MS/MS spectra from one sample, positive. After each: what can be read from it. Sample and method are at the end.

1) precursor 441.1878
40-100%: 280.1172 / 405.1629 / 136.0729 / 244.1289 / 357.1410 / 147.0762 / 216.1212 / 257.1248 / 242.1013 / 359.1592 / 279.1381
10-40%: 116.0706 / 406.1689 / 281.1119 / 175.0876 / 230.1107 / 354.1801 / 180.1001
C20H29N2O9+; most likely C20H28N2O9 as [M+H]+. No structure assigned. Class: Carboxylic acids and derivatives. This scan alone may not settle the call. RT 1.5 min.
Chance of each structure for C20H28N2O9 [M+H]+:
  6% O=C(CNC(Cc1ccc(O)cc1)C(=O)N1CCCC1C(=O)O)C(O)C(O)C(O)CO (in silico)
  5% O=C(O)C1CCCN1C(=O)C(Cc1ccc(O)cc1)NCC1(O)OC(CO)C(O)C1O (in silico)
  89% none of these
Annotated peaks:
  116.0706: C5H10NO2+
  147.0762: C5H11N2O3+
  175.0876: C10H11N2O+
  242.1013: C11H16NO5+
  257.1248: C12H19NO5+•
  279.1381: C19H19O2+
  280.1172: C14H18NO5+
  281.1119: C13H17N2O5+
  354.1801: C17H26N2O6+•
  357.1410: C16H23NO8+•
  359.1592: C19H23N2O5+

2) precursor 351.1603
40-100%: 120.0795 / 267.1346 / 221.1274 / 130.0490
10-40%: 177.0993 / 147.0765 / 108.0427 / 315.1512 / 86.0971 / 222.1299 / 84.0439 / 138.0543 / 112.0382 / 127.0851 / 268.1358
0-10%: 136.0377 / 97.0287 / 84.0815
By mass alone: 147.0765 C5H11N2O3+, 130.0490 C5H8NO3+, 97.0287 C5H5O2+, 86.0971 C5H12N+, 84.0815 C5H10N+, 84.0439 C4H6NO+. Often a marker: 86.0971 (leucine or isoleucine immonium); isomers are possible. Formula: undetermined. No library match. RT 1.5 min.

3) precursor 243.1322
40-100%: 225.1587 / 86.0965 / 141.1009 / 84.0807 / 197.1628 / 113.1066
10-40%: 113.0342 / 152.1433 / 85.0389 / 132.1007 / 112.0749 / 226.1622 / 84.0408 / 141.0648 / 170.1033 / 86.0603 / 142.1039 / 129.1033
By mass alone: 170.1033 C6H12N5O+, 113.1066 C6H13N2+, 113.0342 C4H5N2O2+, 86.0965 C5H12N+, 86.0603 C4H8NO+, 85.0389 C3H5N2O+, 84.0807 C5H10N+. Often a marker: 86.0965 (leucine or isoleucine immonium), 84.0807 (lysine or pipecolate immonium); isomers are possible. Formula: undetermined. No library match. RT 1.5 min.

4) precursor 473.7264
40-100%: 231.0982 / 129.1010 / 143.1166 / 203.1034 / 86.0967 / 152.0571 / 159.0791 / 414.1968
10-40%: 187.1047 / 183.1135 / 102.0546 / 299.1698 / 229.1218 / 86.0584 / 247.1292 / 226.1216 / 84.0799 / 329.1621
By mass alone: 102.0546 C4H8NO2+, 86.0967 C5H12N+, 84.0799 C5H10N+. Often a marker: 86.0967 (leucine or isoleucine immonium), 84.0799 (lysine or pipecolate immonium); isomers are possible. Formula: undetermined. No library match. RT 1.5 min.

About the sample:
Organism or sample type: Selenomonas noxia
Acquired on: maXis
Preparation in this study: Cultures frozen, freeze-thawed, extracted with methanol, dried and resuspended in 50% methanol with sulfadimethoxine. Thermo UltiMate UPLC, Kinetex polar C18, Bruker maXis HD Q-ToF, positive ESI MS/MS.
Material: bacterial culture
Strain: Selenomonas noxia F0398
Extract: methanol
Medium: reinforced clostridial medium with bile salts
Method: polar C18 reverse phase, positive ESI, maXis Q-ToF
Time: 72 h anaerobic incubation
Data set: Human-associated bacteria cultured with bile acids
